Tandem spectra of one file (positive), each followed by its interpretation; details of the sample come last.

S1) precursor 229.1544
56.965:2 60.081:3[C3H10N+] 70.065:32[C4H8N+] 84.960:8 102.970:3 114.970:1 120.981:2 127.032:6 132.065:3[C5H10NO3+ loss of C6H11N] 142.086:16[C7H12NO2+ loss of C4H9NO] 186.105:2 189.043:12 207.054:9 229.154:100[C11H21N2O3+ precursor]
Interpretation: [M]+ of C11H21N2O3; best candidate, uncertain: Tmap, CC(C(=O)N1CCCC1C(=O)[O-])[N+](C)(C)C. Class: Carboxylic acids and derivatives. This scan alone may not settle the call. Observed at 0.4 min.
Ranked candidates for C11H20N2O3 [M]+: Tmap, CC(C(=O)N1CCCC1C(=O)[O-])[N+](C)(C)C 0.65 | something else 0.35

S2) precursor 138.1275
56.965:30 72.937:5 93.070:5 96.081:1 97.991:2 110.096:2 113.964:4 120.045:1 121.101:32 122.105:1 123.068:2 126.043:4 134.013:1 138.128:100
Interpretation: Composition C9H16N+; not identified further. Observed at 0.5 min.

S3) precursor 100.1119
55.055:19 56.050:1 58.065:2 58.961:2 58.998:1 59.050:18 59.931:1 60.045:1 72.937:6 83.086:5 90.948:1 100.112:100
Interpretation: Ion C6H14N+, likely [M+H]+ of C6H13N; structure open. Observed at 1.2 min.

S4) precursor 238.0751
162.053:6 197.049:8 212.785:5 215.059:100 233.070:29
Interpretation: Reads as metal adduct ion. Observed at 2.6 min.

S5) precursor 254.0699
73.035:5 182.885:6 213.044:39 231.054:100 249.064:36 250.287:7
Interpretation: Reads as metal adduct ion. Observed at 2.7 min.

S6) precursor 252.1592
80.948:5 84.960:6 189.197:6 195.028:6 234.149:42[C14H20NO2+ loss of H2O] 252.159:100[C14H22NO3+ precursor]
Interpretation: Best ion formula, uncertain: C14H22NO3+. Observed at 2.8 min.
Ranked candidates for C14H21NO3 [M+H]+: (2,3-dimethoxyphenyl)-piperidin-4-ylmethanol, COc1cccc(C(O)C2CCNCC2)c1OC 0.35 | something else 0.65

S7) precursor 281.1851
69.045:97[C3H5N2+] 135.117:8[C10H15+] 153.127:2 207.186:3 263.173:4 281.185:100[C15H25N2O3+ precursor]
Interpretation: Ion C15H25N2O3+, likely [M+H]+ of C15H24N2O3; structure open. Observed at 2.8 min.

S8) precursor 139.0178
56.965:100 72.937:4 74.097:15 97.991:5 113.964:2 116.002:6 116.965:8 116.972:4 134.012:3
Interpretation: Reads as inorganic or metal-containing ion. Observed at 2.8 min.

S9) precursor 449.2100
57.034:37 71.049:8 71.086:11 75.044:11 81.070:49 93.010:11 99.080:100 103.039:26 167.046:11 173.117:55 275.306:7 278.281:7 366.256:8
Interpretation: Low-mass fragments fit 173.117 C9H17O3+, 103.039 C4H7O3+, 99.080 C6H11O+, 81.070 C6H9+, 75.044 C3H7O2+, 71.086 C5H11+, 71.049 C4H7O+, 57.034 C3H5O+. Formula: undetermined. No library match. Observed at 2.9 min.

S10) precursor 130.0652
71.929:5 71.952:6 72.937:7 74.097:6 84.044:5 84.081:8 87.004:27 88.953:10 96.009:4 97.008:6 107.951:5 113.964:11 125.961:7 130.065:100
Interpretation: Composition C9H8N+; not identified further. Possibly formed in the source. Observed at 3.2 min.

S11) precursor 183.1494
57.070:7[C4H9+] 58.065:6[C3H8N+] 60.958:7 72.081:100[C4H10N+] 72.937:5 105.033:5 113.964:18 118.967:37 123.080:8[C8H11O+ loss of C2H8N2] 126.091:6[C7H12NO+ loss of C3H7N] 141.983:6 150.957:5 156.138:7[C9H18NO+ loss of HCN] 159.969:4
Interpretation: Best ion formula, uncertain: C10H19N2O+. Observed at 3.4 min.

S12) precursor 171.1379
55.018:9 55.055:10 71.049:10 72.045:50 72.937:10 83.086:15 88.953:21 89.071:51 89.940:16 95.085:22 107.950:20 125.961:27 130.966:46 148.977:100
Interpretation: Ion C10H19O2+, likely [M+H]+ of C10H18O2; structure open. Much of the strong signal is not assigned to this ion. Observed at 3.8 min.

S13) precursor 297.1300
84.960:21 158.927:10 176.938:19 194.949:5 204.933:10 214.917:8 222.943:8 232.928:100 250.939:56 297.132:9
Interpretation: Reads as inorganic or metal-containing ion. Observed at 4.0 min.

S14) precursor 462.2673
105.069:10[C8H9+] 126.022:100[C2H8NO3S+] 159.117:12[C12H15+] 199.148:17[C15H19+] 208.063:12[C7H14NO4S+] 209.132:18[C16H17+] 213.164:12[C16H21+] 227.143:28[C16H19O+] 227.180:14[C17H23+] 319.241:34[C24H31+] 337.252:63[C24H33O+] 355.974:9 457.816:10 462.266:69[C26H40NO4S+ precursor]
Interpretation: Best ion formula, uncertain: C26H40NO4S+. Observed at 4.1 min.

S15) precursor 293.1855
67.054:8[C5H7+] 79.054:7[C6H7+] 81.070:12[C6H9+] 85.040:34[C3H5N2O+] 87.055:15[C3H7N2O+] 91.054:93[C7H7+] 93.069:6[C7H9+] 109.101:6[C8H13+] 132.065:77[C5H10NO3+] 142.122:23[C8H16NO+] 160.060:100 185.128:5[C9H17N2O2+] 275.201:5 293.184:44[C16H25N2O3+ precursor]
Interpretation: Best ion formula, uncertain: C16H25N2O3+. The call may need more than this one scan. Observed at 4.3 min.
Ranked candidates for C16H24N2O3 [M+H]+: CC(C)NCCCC(=O)NC(Cc1ccccc1)C(=O)O 0.26 | CC(C)NCCCC(=O)NCC(C(=O)O)c1ccccc1 0.07 | something else 0.67

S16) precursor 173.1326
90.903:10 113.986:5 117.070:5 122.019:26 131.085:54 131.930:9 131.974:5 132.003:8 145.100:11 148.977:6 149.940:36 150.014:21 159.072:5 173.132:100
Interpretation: Composition C13H17+; not identified further. This scan alone may not settle the call. Observed at 4.3 min.

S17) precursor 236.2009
64.984:3 94.871:4 218.191:8[C15H24N+ loss of H2O] 236.201:100[C15H26NO+ precursor]
Interpretation: Ion C15H26NO+, likely [M+H]+ of C15H25NO; structure open. Observed at 4.4 min.
Ranked candidates for C15H25NO [M+H]+: 3-(2-adamantylmethyl)pyrrolidin-3-ol, OC1(CC2C3CC4CC(C3)CC2C4)CCNC1 0.12 | 2-piperidin-4-yladamantan-2-ol, OC1(C2CCNCC2)C2CC3CC(C2)CC1C3 0.03 | something else 0.85

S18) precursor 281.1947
83.022:19 155.027:4 195.769:4 221.162:17[C11H22N2NaO+ loss of CH4N2O] 281.194:100[C12H26N4NaO2+ precursor]
Interpretation: Best ion formula, uncertain: C12H26N4NaO2+. Observed at 4.5 min.

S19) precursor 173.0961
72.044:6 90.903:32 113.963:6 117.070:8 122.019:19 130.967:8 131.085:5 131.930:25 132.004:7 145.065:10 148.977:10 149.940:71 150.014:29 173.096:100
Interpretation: Composition C12H13O+; not identified further. This scan alone may not settle the call. Much of the strong signal is not assigned to this ion. Observed at 4.6 min.

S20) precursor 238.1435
72.016:3 79.030:4 85.921:4 109.064:4[C7H9O+] 137.096:5[C9H13O+] 178.122:100[C11H16NO+ loss of C2H4O2] 196.773:4 210.860:4 220.133:4[C13H18NO2+ loss of H2O] 238.143:60[C13H20NO3+ precursor]
Interpretation: Ion C13H20NO3+, likely [M+H]+ of C13H19NO3; structure open. Observed at 4.6 min.

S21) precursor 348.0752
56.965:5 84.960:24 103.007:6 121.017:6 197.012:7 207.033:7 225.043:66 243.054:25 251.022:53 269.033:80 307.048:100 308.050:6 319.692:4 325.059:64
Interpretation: Reads as metal adduct ion. Observed at 5.0 min.

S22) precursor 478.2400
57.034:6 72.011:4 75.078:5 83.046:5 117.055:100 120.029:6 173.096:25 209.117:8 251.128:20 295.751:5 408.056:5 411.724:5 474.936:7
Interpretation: Low-mass fragments fit 117.055 C5H9O3+, 57.034 C3H5O+. Tentative formulas, best first: C23H37NNaO8+, score 0.23; C20H36N3O10+, score 0.08. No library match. Observed at 5.2 min.

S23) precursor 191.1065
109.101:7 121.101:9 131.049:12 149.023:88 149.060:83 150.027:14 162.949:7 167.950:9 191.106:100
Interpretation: Best ion formula, uncertain: C12H15O2+. Observed at 5.2 min.

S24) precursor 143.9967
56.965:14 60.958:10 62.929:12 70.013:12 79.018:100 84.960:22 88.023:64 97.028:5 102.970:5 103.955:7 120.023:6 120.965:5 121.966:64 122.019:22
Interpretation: Low-mass fragments fit 97.028 C5H5O2+, 79.018 C5H3O+. Formula: undetermined. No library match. Observed at 6.3 min.

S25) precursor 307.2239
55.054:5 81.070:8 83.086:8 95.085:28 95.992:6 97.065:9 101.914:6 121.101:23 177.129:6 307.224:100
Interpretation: Low-mass fragments fit 97.065 C6H9O+, 95.085 C7H11+, 83.086 C6H11+, 81.070 C6H9+, 55.054 C4H7+. Formula: undetermined. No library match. Observed at 6.6 min.

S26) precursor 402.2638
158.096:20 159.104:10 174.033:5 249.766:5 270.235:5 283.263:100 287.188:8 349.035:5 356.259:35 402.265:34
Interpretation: Ion C24H36NO4+, likely [M+H]+ of C24H35NO4; structure open. Observed at 6.6 min.

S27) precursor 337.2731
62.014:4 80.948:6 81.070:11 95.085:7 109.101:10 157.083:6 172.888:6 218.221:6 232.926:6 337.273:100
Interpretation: Ion C21H37O3+, likely [M+H]+ of C21H36O3; structure open. Observed at 6.8 min.

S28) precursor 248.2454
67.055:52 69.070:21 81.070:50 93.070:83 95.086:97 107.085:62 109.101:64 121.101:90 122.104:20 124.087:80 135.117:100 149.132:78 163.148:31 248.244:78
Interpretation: Formula: undetermined. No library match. Observed at 6.9 min.

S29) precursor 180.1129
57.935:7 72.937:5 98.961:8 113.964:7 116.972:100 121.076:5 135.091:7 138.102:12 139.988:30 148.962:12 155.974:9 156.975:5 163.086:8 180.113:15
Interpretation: Best ion formula, uncertain: C9H14N3O+. This scan alone may not settle the call. Much of the strong signal is not assigned to this ion. Observed at 11.8 min.

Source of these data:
Sample origin: Homo sapiens
Acquired on: Q Exactive
Material: blood plasma
Clinical group: sleep deprivation
Time: Visit1
Method: C18 positive mode Q Exactive
Extract: methanol-water (4:1)
Sampling clock time: 11:15
Dataset: ONR Primary - Human-Plasma
MassIVE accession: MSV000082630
